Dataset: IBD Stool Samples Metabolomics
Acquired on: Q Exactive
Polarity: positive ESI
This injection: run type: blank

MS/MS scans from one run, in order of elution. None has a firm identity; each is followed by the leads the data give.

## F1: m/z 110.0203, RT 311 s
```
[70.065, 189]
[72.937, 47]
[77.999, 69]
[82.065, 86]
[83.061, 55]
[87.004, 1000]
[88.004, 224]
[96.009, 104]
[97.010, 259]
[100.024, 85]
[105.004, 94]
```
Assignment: Reads as magnesium adduct ion (MgC2H4N3O+). (p = 0.91)

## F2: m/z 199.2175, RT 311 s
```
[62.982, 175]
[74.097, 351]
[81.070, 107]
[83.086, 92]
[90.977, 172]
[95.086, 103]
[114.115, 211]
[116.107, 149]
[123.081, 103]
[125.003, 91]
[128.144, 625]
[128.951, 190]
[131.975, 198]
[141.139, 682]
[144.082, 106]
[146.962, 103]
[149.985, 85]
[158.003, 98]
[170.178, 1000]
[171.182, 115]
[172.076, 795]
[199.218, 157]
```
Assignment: Fragments with one fitting formula: 141.139 C8H17N2+, 128.144 C8H18N+, 83.086 C6H11+, 74.097 C4H12N+.

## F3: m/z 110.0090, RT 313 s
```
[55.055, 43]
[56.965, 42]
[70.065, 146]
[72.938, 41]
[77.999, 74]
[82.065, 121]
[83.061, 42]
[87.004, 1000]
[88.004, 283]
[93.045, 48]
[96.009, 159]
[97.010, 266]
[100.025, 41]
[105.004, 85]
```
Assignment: Reads as magnesium adduct ion (MgC3H4NO2+). (p = 0.94)

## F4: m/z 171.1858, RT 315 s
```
[72.045, 82]
[72.081, 90] C4H10N+
[86.097, 82] C5H12N+
[88.953, 67]
[89.071, 132]
[100.112, 1000] C6H14N+
[101.116, 61]
[113.108, 138] C6H13N2+
[128.144, 105] C8H18N+
[142.147, 421]
[171.186, 138] C10H23N2+ precursor
```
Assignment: Ion C10H23N2+, likely [M+H]+ of C10H22N2; structure open. (p = 0.89).
Chance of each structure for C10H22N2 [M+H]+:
- N,N,N',N'-tetraethylethene-1,2-diamine, CCN(C=CN(CC)CC)CC (17%)
- not listed (83%)

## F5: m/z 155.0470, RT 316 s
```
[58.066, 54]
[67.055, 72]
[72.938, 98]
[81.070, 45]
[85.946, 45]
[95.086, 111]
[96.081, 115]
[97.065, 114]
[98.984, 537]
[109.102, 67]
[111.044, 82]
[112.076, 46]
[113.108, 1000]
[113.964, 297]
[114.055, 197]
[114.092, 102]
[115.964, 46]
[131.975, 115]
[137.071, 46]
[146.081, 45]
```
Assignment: Best ion formula, uncertain: C4H12O4P+. Some main peaks are unassigned, so the spectrum may be mixed.

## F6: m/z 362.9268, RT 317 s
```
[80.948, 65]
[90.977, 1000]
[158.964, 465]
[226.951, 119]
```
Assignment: Reads as salt cluster ion (C5H5O10Na6+). (p = 0.94)

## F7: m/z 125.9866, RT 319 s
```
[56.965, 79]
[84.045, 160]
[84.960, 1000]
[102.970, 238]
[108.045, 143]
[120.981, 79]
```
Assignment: Reads as calcium adduct ion (CaC3H4NO2+). (p = 0.65)

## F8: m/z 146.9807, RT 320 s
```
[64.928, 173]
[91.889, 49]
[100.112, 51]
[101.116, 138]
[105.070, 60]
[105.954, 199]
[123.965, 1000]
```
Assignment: Reads as inorganic or metal-containing ion. (p = 0.80)

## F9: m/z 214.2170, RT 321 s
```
[57.070, 55] C4H9+
[67.055, 66] C5H7+
[69.070, 83] C5H9+
[72.081, 211] C4H10N+
[81.070, 134] C6H9+
[85.065, 72] C5H9O+
[88.076, 176] C4H10NO+
[95.086, 220] C7H11+
[97.065, 98] C6H9O+
[98.096, 111] C6H12N+
[100.112, 262] C6H14N+
[107.851, 52]
[109.102, 53] C8H13+
[121.101, 60]
[123.081, 95]
[133.102, 82]
[137.097, 57]
[161.133, 78]
[168.971, 51]
[169.170, 121]
[198.149, 123]
[214.217, 1000] C13H28NO+ precursor
```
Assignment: Best ion formula, uncertain: C13H28NO+. (p = 0.83).
Chance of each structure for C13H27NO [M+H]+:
- Tridecanamide, CCCCCCCCCCCCC(N)=O (12%)
- 1-aminotridec-3-en-2-ol, CCCCCCCCCC=CC(O)CN (3%)
- not listed (85%)

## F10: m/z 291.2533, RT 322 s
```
[57.071, 289] C4H9+
[64.041, 53]
[71.086, 401] C5H11+
[72.943, 58]
[80.948, 133]
[85.101, 298] C6H13+
[89.060, 1000]
[90.063, 65]
[90.977, 86]
[91.054, 62] C7H7+
[107.071, 97] C4H11O3+
[123.081, 100] C8H11O+
[133.087, 155]
[151.097, 268] C6H15O4+
[222.846, 62]
[222.963, 85]
[229.742, 63]
[241.038, 65]
[245.891, 66]
```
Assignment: [M+H]+ of C16H34O4; probably 2-[2-(2-decoxyethoxy)ethoxy]ethanol, CCCCCCCCCCOCCOCCOCCO or a near isomer. Likely class: Organooxygen compounds. (p = 0.72).
Chance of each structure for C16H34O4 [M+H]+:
- 2-[2-(2-decoxyethoxy)ethoxy]ethanol, CCCCCCCCCCOCCOCCOCCO (72%)
- not listed (28%)

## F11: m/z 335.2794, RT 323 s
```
[57.070, 306] C4H9+
[64.978, 79]
[71.086, 175] C5H11+
[75.059, 61]
[80.948, 267]
[83.110, 60]
[85.101, 196] C6H13+
[89.060, 1000]
[90.977, 289]
[91.889, 83]
[97.065, 67] C6H9O+
[97.086, 56]
[123.081, 84] C8H11O+
[133.086, 380]
[147.027, 67]
[151.097, 64] C6H15O4+
[158.964, 68]
[177.113, 62]
[177.979, 74]
[195.123, 149] C8H19O5+
```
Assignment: [M+H]+ of C18H38O5; a weak lead is 2-[2-[2-(2-decoxyethoxy)ethoxy]ethoxy]ethanol, CCCCCCCCCCOCCOCCOCCOCCO or something close to it. Likely class: Organooxygen compounds. (p = 0.56).
Chance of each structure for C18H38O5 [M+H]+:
- 2-[2-[2-(2-decoxyethoxy)ethoxy]ethoxy]ethanol, CCCCCCCCCCOCCOCCOCCOCCO (56%)
- not listed (44%)

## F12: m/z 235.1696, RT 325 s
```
[57.070, 227] C4H9+ (*C(C)(C)C)
[80.948, 30]
[81.070, 28] C6H9+
[88.940, 28]
[90.977, 51]
[98.919, 82]
[117.976, 31]
[172.978, 117]
[179.107, 216] C11H15O2+ (*c1cc(C=O)cc(C(C)(C)C)c1O)
[235.170, 1000] C15H23O2+ precursor
```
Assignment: [M+H]+ of C15H22O2, probably 3,5-Ditert-butyl-4-hydroxybenzaldehyde, CC(C)(C)c1cc(C=O)cc(C(C)(C)C)c1O. (p = 0.84).
Chance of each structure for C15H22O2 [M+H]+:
- 3,5-Ditert-butyl-4-hydroxybenzaldehyde, CC(C)(C)c1cc(C=O)cc(C(C)(C)C)c1O (84%)
- 3,5-Di-tert-butylsalicylaldehyde, CC(C)(C)c1cc(C=O)c(O)c(C(C)(C)C)c1 (8%)
- not listed (8%)

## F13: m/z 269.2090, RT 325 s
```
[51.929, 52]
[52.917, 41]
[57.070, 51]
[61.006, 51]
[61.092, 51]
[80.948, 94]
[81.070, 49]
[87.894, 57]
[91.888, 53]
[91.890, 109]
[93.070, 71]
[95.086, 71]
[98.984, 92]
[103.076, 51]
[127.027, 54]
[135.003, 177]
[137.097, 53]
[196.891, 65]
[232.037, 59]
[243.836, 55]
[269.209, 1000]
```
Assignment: Ion formula C14H30NaO3+; adduct and structure open. Another ion of the same compound would help confirm this.

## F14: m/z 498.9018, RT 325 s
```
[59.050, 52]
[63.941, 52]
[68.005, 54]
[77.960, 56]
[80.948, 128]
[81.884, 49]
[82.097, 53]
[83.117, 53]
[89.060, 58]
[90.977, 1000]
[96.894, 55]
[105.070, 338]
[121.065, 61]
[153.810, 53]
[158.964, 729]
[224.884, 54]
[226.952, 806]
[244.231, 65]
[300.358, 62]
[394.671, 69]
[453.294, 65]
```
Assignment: Reads as salt cluster ion (C7H3O10F6Na6+). (p = 0.96)

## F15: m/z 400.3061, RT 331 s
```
[56.988, 47]
[57.070, 361] C4H9+ (*C(C)(C)C)
[88.873, 60]
[89.060, 403]
[90.977, 68]
[97.065, 58] C6H9O+
[101.060, 62] C5H9O2+
[111.044, 82] C6H7O2+
[121.065, 726] C8H9O+
[128.954, 198]
[128.959, 58]
[129.055, 81] C6H9O3+
[133.086, 185]
[165.091, 379] C10H13O2+
[177.112, 83]
[179.062, 58]
[209.118, 61] C12H17O3+
[271.154, 1000] C14H23O5+ (*c1ccc(OCCOCCOCCOCCO)cc1)
[272.158, 176]
[342.080, 57]
[346.651, 61]
[383.280, 71] C22H39O5+
```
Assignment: [M+NH4]+ of C22H38O5, probably Triton X-45(n=4), CC(C)(C)CC(C)(C)c1ccc(OCCOCCOCCOCCO)cc1. Likely class: Benzene and substituted derivatives. (p = 0.76).
Chance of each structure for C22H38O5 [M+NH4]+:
- Triton X-45(n=4), CC(C)(C)CC(C)(C)c1ccc(OCCOCCOCCOCCO)cc1 (76%)
- not listed (24%)

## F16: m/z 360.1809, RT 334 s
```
[105.034, 366] C7H5O+
[163.075, 1000] C10H11O2+
[164.079, 130]
```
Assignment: [M+NH4]+ of C20H22O5; best candidate, uncertain: Di(propylene glycol) dibenzoate, CC(COCC(C)OC(=O)c1ccccc1)OC(=O)c1ccccc1. Likely class: Benzene and substituted derivatives. (p = 0.63).
Chance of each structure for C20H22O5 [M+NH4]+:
- Di(propylene glycol) dibenzoate, CC(COCC(C)OC(=O)c1ccccc1)OC(=O)c1ccccc1 (63%)
- 2-(2-benzoyloxypropoxy)propyl benzoate, CC(COC(=O)c1ccccc1)OCC(C)OC(=O)c1ccccc1 (14%)
- 2-(1-benzoyloxypropan-2-yloxy)propyl benzoate, CC(COC(=O)c1ccccc1)OC(C)COC(=O)c1ccccc1 (6%)
- 3-(3-benzoyloxypropoxy)propyl benzoate, O=C(OCCCOCCCOC(=O)c1ccccc1)c1ccccc1 (4%)
- not listed (13%)

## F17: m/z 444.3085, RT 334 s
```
[55.055, 195] C4H7+
[57.070, 544] C4H9+
[59.050, 73] C3H7O+
[83.086, 249] C6H11+
[89.060, 45] C4H9O2+
[90.977, 106]
[91.889, 46]
[98.984, 120] H4O4P+
[101.096, 321] C6H13O+
[125.000, 50] C2H6O4P+
[143.011, 160] C2H8O5P+
[199.074, 1000] C6H16O5P+
[200.077, 67]
[299.162, 715] C12H28O6P+
[300.165, 113]
[315.180, 69]
[399.251, 375] C18H40O7P+
[400.255, 72]
```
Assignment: Ion C20H47NO7P+, likely [M+NH4]+ of C20H43O7P; structure open. (p = 0.86)

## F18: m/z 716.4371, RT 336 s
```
[67.007, 53]
[70.916, 61]
[89.060, 573]
[105.070, 1000] C8H9+
[116.846, 51]
[121.065, 194] C8H9O+
[133.086, 261]
[147.081, 156] C10H11O+
[168.920, 55]
[177.112, 56]
[177.125, 60]
[225.128, 240] C16H17O+
[351.754, 56]
[356.932, 62]
[472.558, 61]
[522.368, 59]
[677.349, 61]
```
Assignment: Best ion formula, uncertain: C40H62NO10+. (p = 0.57)

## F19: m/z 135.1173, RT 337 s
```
[67.053, 177]
[91.054, 659] C7H7+
[93.070, 461] C7H9+
[95.060, 1000]
[96.045, 333]
[107.086, 858] C8H11+
[108.012, 159]
[109.076, 235]
[135.117, 620] C10H15+ precursor
```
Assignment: [M+H-H2O]+ of C10H16O; best candidate, uncertain: Carveol, C=C(C)C1CC=C(C)C(O)C1. (p = 0.52).
Chance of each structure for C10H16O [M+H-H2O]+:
- Carveol, C=C(C)C1CC=C(C)C(O)C1 (52%)
- Perillyl alcohol, C=C(C)C1CC=C(CO)CC1 (5%)
- not listed (43%)

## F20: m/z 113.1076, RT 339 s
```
[55.055, 107] C4H7+
[56.050, 57] C3H6N+
[58.066, 190] C3H8N+
[69.045, 79] C3H5N2+
[69.070, 76] C5H9+
[70.065, 830] C4H8N+
[71.029, 1000]
[71.069, 56]
[72.081, 675] C4H10N+
[74.097, 63] C4H12N+
[79.055, 99]
[80.035, 251]
[83.061, 52] C4H7N2+
[85.076, 82] C4H9N2+
[86.060, 99]
[86.097, 53] C5H12N+
[91.888, 57]
[91.890, 76]
[96.081, 884] C6H10N+
[97.065, 46]
[100.025, 67]
[113.108, 437] C6H13N2+ precursor
```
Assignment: Ion formula C6H13N2+; adduct and structure open. (p = 1.00)

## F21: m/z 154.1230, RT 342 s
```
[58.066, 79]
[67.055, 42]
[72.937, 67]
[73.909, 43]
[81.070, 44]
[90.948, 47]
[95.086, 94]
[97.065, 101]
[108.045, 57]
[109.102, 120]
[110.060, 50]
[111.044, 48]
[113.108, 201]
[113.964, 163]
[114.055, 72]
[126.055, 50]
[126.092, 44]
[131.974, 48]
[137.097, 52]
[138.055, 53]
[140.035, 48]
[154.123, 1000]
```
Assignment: Best ion formula, uncertain: C9H16NO+.

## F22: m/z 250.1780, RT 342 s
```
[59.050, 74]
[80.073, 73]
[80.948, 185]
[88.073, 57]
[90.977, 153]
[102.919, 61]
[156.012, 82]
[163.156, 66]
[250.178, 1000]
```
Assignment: Ion formula C13H25NNaO2+; adduct and structure open. Another ion of the same compound would help confirm this.
